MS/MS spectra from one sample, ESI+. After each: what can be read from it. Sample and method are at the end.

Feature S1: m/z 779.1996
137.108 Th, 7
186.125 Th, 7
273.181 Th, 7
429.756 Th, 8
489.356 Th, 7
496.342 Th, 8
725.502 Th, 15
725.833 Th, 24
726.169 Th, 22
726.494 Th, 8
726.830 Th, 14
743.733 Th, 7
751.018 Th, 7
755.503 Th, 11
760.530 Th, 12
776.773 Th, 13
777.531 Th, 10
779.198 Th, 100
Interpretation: Best ion formula, uncertain: C33H40NaO20+. RT = 14.7 min

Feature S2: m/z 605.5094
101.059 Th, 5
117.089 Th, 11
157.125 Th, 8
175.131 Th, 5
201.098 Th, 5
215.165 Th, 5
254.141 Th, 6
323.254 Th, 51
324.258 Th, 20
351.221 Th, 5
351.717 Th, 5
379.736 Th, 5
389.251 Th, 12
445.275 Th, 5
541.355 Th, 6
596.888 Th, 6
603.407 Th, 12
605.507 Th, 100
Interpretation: The ion is C36H70NaO5+. This ion alone may not settle the call. RT = 13.6 min

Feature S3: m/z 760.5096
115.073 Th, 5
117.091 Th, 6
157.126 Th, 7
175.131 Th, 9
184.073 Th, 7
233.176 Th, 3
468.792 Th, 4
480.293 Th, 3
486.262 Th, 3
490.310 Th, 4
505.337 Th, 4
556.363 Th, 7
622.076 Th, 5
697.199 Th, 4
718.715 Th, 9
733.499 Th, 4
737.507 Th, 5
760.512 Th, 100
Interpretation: Best ion formula, uncertain: C40H75NO10P+. RT = 13.7 min

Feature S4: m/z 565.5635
158.954 Th, 7
162.047 Th, 7
233.119 Th, 8
281.295 Th, 20 C18H37N2+
282.279 Th, 100 C18H36NO+
282.350 Th, 8
283.281 Th, 31
284.820 Th, 11
299.305 Th, 14 C18H39N2O+
304.786 Th, 7
310.310 Th, 78 C20H40NO+
310.364 Th, 10
311.311 Th, 10
327.336 Th, 26 C20H43N2O+
388.971 Th, 8
398.138 Th, 12
563.354 Th, 11
565.560 Th, 8
Interpretation: Best ion formula, uncertain: C36H73N2O2+. (p = 0.58). RT = 14.4 min.
Possible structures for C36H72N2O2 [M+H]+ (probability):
  N-[2-(hexadecanoylamino)ethyl]octadecanamide, CCCCCCCCCCCCCCCCCC(=O)NCCNC(=O)CCCCCCCCCCCCCCC: 0.31
  N-[4-(hexadecanoylamino)butyl]hexadecanamide, CCCCCCCCCCCCCCCC(=O)NCCCCNC(=O)CCCCCCCCCCCCCCC: 0.08
  none of these: 0.61

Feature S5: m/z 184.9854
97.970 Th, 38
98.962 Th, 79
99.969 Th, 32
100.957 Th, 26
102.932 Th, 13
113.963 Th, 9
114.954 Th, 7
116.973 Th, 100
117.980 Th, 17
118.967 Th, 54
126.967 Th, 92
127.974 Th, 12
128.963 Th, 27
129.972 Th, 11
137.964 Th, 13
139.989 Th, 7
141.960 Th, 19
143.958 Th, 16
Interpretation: Reads as inorganic or metal-containing ion. (p = 0.80). RT = 16.4 min

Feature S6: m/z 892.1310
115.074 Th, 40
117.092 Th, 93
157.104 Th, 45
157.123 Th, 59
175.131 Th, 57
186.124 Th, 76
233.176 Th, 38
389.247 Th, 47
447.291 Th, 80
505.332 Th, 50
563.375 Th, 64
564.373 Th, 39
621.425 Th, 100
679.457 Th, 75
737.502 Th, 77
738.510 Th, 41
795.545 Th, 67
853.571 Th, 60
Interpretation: By mass alone: 157.123 C9H17O2+, 117.092 C6H13O2+. RT = 13.4 min

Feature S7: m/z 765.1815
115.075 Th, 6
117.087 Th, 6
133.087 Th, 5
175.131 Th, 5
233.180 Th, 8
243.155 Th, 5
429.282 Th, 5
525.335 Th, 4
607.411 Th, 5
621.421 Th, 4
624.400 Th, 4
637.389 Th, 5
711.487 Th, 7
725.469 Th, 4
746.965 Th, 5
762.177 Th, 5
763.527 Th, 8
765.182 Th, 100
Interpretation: Best ion formula, uncertain: C32H38NaO20+. RT = 13.9 min

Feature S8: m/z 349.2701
109.063 Th, 10
115.876 Th, 4
123.081 Th, 28 C8H11O+
138.098 Th, 4
141.134 Th, 4
165.127 Th, 4
166.141 Th, 4
177.122 Th, 5
179.069 Th, 4
179.142 Th, 100 C12H19O+
180.145 Th, 12
180.172 Th, 8
193.159 Th, 9 C13H21O+
207.177 Th, 4
224.137 Th, 4
293.211 Th, 8 C18H29O3+ (C4H8 lost)
294.215 Th, 4
349.274 Th, 34 precursor
Interpretation: Likely formula C22H36O3 ([M+H]+, ion C22H37O3+). This scan alone may not settle the call. (p = 0.70). RT = 13.6 min.
Possible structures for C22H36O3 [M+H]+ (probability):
  CCCC=Cc1oc(CCCCCCCCCCC(=O)O)c(C)c1C: 0.22
  12,15-Epoxy-13,14-dimethyleicosa-10,12,14-trienoic acid, CCCCCc1oc(C=CCCCCCCCCC(=O)O)c(C)c1C: 0.13
  none of these: 0.65

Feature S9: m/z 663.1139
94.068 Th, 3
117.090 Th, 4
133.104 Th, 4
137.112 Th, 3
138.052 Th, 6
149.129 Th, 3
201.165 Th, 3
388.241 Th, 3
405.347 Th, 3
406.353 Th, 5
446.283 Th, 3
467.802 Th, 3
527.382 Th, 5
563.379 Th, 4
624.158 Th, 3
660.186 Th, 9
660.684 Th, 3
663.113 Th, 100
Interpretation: Best ion formula, uncertain: C27H28NaO18+. RT = 13.6 min

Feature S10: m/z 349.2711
97.068 Th, 8
109.071 Th, 9
123.080 Th, 51 C8H11O+
123.116 Th, 10 C9H15+
133.099 Th, 12
135.121 Th, 8
136.127 Th, 8
161.136 Th, 15
179.143 Th, 100 C12H19O+
180.147 Th, 22
180.938 Th, 15
216.985 Th, 9
224.891 Th, 10
293.210 Th, 31 C18H29O3+ (C4H8 lost)
307.251 Th, 9
329.106 Th, 10
331.269 Th, 13
349.271 Th, 63 precursor
Interpretation: Best ion formula, uncertain: C22H37O3+. (p = 0.66). RT = 14.1 min

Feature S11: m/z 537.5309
232.984 Th, 1
238.925 Th, 2
254.250 Th, 4
256.941 Th, 2
264.266 Th, 3
281.295 Th, 14 C18H37N2+
282.155 Th, 2
282.278 Th, 100 C18H36NO+
283.282 Th, 22
283.321 Th, 2
284.289 Th, 5
299.304 Th, 11 C18H39N2O+
300.307 Th, 4
301.305 Th, 3
343.809 Th, 2
354.792 Th, 1
372.960 Th, 2
413.970 Th, 2
Interpretation: Best ion formula, uncertain: C34H69N2O2+. This scan alone may not settle the call. (p = 0.83). RT = 13.9 min.
Possible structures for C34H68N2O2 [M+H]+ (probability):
  N-(1-amino-3-hydroxyoctadec-4-en-2-yl)hexadecanamide, CCCCCCCCCCCCCC=CC(O)C(CN)NC(=O)CCCCCCCCCCCCCCC: 0.06
  N-[2-(hexadecanoylamino)ethyl]hexadecanamide, CCCCCCCCCCCCCCCC(=O)NCCNC(=O)CCCCCCCCCCCCCCC: 0.05
  none of these: 0.89

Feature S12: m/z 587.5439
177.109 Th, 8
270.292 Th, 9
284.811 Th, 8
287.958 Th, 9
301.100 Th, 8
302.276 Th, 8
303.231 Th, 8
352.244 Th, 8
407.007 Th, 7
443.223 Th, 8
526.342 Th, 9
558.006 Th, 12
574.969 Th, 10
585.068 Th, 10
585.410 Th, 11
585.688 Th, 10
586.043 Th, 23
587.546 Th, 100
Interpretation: Best ion formula, uncertain: C36H72N2NaO2+. This ion alone may not settle the call. RT = 14.4 min

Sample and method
Species: Homo sapiens
Instrument: maXis
Study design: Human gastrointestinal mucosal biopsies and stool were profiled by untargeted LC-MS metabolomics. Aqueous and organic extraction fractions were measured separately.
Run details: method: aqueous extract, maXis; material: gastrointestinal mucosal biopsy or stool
Project: Human dataset
